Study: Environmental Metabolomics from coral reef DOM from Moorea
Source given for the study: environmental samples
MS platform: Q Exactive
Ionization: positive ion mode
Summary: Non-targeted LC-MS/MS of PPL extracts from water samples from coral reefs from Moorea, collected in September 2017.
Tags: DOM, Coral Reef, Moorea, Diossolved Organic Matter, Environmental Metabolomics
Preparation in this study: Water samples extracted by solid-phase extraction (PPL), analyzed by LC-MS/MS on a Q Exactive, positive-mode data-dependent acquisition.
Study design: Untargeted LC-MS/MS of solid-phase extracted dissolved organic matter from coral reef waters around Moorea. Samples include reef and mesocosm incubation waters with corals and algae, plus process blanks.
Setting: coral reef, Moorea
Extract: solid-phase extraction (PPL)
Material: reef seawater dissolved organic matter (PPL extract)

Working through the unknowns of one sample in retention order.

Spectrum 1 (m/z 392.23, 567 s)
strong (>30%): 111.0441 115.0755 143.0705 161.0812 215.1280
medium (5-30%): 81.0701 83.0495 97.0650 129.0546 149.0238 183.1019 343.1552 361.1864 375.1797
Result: Fragments with one fitting formula: 161.0812 C7H13O4+, 143.0705 C7H11O3+, 129.0546 C6H9O3+, 115.0755 C6H11O2+, 111.0441 C6H7O2+, 97.0650 C6H9O+, 83.0495 C5H7O+, 81.0701 C6H9+.

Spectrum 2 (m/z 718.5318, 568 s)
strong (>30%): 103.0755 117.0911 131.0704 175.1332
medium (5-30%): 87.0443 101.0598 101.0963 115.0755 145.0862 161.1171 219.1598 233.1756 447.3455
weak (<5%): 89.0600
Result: Fragments with one fitting formula: 161.1171 C8H17O3+, 145.0862 C7H13O3+, 131.0704 C6H11O3+, 117.0911 C6H13O2+, 115.0755 C6H11O2+, 103.0755 C5H11O2+, 101.0963 C6H13O+, 101.0598 C5H9O2+, 87.0443 C4H7O2+.

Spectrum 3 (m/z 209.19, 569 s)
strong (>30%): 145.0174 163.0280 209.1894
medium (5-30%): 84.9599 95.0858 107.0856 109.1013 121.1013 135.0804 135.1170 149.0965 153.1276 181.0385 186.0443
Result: Fragments with one fitting formula: 153.1276 C10H17O+, 135.1170 C10H15+, 121.1013 C9H13+, 109.1013 C8H13+, 107.0856 C8H11+, 95.0858 C7H11+.

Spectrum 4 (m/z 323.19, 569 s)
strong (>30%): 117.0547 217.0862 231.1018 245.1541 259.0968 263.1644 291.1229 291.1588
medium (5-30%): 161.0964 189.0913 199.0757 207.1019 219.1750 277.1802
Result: Fragments with one fitting formula: 117.0547 C5H9O3+.

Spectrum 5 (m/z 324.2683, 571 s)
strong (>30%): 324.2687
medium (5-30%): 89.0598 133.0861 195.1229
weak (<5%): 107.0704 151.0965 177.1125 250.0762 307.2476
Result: Fragments with one fitting formula: 107.0704 C4H11O3+, 89.0598 C4H9O2+. Often a marker: 89.0598 (polyethylene glycol unit); isomers are possible.

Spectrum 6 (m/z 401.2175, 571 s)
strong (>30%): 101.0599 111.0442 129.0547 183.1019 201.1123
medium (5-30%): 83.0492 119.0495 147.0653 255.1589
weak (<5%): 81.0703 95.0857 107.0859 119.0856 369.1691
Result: The ion at 201.1123 would be the monomer if this is a proton-bound dimer. Fragments with one fitting formula: 147.0653 C6H11O4+, 129.0547 C6H9O3+, 111.0442 C6H7O2+, 101.0599 C5H9O2+, 83.0492 C5H7O+.

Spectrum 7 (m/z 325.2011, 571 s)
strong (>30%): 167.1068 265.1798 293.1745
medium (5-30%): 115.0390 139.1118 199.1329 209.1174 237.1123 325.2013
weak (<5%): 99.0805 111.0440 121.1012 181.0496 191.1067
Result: Fragments with one fitting formula: 139.1118 C9H15O+, 115.0390 C5H7O3+.

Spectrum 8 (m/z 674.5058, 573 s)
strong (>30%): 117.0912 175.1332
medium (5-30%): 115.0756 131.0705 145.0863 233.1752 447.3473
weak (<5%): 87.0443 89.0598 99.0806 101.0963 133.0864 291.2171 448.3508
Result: Fragments with one fitting formula: 145.0863 C7H13O3+, 131.0705 C6H11O3+, 117.0912 C6H13O2+, 115.0756 C6H11O2+.

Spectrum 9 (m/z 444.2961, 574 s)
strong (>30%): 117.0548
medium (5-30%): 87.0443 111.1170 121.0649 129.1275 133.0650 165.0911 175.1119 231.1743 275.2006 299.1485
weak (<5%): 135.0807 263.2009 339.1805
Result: Fragments with one fitting formula: 129.1275 C8H17O+, 121.0649 C8H9O+, 117.0548 C5H9O3+, 111.1170 C8H15+, 87.0443 C4H7O2+.

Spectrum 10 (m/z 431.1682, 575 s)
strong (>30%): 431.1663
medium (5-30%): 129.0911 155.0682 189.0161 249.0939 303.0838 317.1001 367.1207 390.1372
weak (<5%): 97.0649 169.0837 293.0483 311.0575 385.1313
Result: Fragments with one fitting formula: 129.0911 C7H13O2+, 97.0649 C6H9O+.

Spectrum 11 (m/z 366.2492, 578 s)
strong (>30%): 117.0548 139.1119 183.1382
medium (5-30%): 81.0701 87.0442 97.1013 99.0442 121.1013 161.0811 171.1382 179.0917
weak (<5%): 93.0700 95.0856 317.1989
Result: Fragments with one fitting formula: 171.1382 C10H19O2+, 161.0811 C7H13O4+, 139.1119 C9H15O+, 121.1013 C9H13+, 117.0548 C5H9O3+, 99.0442 C5H7O2+, 97.1013 C7H13+, 87.0442 C4H7O2+, 81.0701 C6H9+.

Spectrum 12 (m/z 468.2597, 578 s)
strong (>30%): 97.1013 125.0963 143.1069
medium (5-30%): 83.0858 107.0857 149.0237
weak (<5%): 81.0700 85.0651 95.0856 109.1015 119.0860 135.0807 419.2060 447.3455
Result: Fragments with one fitting formula: 143.1069 C8H15O2+, 125.0963 C8H13O+, 107.0857 C8H11+, 97.1013 C7H13+, 83.0858 C6H11+.

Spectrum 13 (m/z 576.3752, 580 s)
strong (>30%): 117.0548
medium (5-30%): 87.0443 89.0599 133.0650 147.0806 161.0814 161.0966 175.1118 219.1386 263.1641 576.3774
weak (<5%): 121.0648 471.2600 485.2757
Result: Fragments with one fitting formula: 161.0814 C7H13O4+, 117.0548 C5H9O3+, 89.0599 C4H9O2+, 87.0443 C4H7O2+.

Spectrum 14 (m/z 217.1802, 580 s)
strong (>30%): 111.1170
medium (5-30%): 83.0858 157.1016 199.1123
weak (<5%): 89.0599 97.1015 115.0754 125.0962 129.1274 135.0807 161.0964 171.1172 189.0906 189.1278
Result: Fragments with one fitting formula: 111.1170 C8H15+, 83.0858 C6H11+.

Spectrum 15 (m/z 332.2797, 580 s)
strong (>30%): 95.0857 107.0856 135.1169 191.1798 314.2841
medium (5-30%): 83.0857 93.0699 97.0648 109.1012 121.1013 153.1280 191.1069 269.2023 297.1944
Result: Fragments with one fitting formula: 121.1013 C9H13+, 109.1012 C8H13+, 107.0856 C8H11+, 97.0648 C6H9O+, 95.0857 C7H11+, 93.0699 C7H9+, 83.0857 C6H11+.

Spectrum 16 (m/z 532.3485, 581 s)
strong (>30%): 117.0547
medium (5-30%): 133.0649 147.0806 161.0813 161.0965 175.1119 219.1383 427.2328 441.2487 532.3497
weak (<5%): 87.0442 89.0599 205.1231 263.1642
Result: Fragments with one fitting formula: 161.0813 C7H13O4+, 117.0547 C5H9O3+.

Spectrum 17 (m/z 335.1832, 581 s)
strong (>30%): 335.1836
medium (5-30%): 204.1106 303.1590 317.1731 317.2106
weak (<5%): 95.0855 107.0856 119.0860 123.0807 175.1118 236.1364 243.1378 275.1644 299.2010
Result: Fragments with one fitting formula: 123.0807 C8H11O+, 119.0860 C9H11+, 107.0856 C8H11+, 95.0855 C7H11+.

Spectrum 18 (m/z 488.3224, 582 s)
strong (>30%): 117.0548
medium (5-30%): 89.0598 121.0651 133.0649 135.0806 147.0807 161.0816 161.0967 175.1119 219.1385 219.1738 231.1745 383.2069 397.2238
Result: Fragments with one fitting formula: 135.0806 C9H11O+, 121.0651 C8H9O+, 117.0548 C5H9O3+, 89.0598 C4H9O2+.

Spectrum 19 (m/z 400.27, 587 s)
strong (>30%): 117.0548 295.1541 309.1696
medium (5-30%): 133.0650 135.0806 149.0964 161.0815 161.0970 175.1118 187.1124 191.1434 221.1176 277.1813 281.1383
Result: Fragments with one fitting formula: 161.0815 C7H13O4+, 149.0964 C10H13O+, 135.0806 C9H11O+, 117.0548 C5H9O3+.

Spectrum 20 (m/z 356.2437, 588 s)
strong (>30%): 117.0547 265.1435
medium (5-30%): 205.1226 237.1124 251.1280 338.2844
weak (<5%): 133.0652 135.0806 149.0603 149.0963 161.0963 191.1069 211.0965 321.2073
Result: Fragments with one fitting formula: 117.0547 C5H9O3+.

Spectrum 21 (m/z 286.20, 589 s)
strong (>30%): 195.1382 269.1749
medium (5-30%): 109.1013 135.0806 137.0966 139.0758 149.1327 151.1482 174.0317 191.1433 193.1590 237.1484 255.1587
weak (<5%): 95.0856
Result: Fragments with one fitting formula: 151.1482 C11H19+, 149.1327 C11H17+, 139.0758 C8H11O2+, 137.0966 C9H13O+, 109.1013 C8H13+.

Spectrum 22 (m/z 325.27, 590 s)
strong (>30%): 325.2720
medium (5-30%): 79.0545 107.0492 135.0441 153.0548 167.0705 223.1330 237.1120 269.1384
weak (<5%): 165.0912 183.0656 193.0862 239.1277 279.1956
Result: Fragments with one fitting formula: 107.0492 C7H7O+, 79.0545 C6H7+.

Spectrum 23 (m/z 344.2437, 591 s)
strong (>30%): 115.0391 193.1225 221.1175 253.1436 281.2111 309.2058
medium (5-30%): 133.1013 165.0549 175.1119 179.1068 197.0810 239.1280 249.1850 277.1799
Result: Fragments with one fitting formula: 133.1013 C10H13+, 115.0391 C5H7O3+.

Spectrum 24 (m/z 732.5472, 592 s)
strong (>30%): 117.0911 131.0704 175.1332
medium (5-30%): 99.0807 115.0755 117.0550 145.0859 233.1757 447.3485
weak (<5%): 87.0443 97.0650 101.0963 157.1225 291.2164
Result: Fragments with one fitting formula: 145.0859 C7H13O3+, 131.0704 C6H11O3+, 117.0911 C6H13O2+, 117.0550 C5H9O3+, 115.0755 C6H11O2+, 99.0807 C6H11O+.

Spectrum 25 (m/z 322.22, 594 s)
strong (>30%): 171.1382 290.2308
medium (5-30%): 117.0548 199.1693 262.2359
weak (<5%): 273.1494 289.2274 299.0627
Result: Fragments with one fitting formula: 117.0548 C5H9O3+.

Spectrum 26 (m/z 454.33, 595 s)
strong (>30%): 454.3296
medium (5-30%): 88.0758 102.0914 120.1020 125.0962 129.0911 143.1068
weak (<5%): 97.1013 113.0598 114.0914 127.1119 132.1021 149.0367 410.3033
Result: Fragments with one fitting formula: 143.1068 C8H15O2+, 132.1021 C6H14NO2+, 129.0911 C7H13O2+, 127.1119 C8H15O+, 125.0962 C8H13O+, 120.1020 C5H14NO2+, 114.0914 C6H12NO+, 113.0598 C6H9O2+, 102.0914 C5H12NO+, 97.1013 C7H13+, 88.0758 C4H10NO+.

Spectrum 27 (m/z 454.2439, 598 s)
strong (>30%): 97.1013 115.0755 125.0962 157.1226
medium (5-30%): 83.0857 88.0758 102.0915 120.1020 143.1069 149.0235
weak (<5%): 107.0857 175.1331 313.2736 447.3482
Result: Fragments with one fitting formula: 157.1226 C9H17O2+, 143.1069 C8H15O2+, 125.0962 C8H13O+, 120.1020 C5H14NO2+, 115.0755 C6H11O2+, 102.0915 C5H12NO+, 97.1013 C7H13+, 88.0758 C4H10NO+, 83.0857 C6H11+.

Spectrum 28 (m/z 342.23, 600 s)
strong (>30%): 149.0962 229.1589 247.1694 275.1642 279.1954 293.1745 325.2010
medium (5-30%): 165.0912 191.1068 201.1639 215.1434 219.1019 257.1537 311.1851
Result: Fragments with one fitting formula: 149.0962 C10H13O+.

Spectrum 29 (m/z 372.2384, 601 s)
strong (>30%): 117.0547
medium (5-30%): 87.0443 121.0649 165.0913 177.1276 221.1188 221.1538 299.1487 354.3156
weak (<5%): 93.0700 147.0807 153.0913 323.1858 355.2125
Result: Fragments with one fitting formula: 165.0913 C10H13O2+, 121.0649 C8H9O+, 117.0547 C5H9O3+, 87.0443 C4H7O2+.
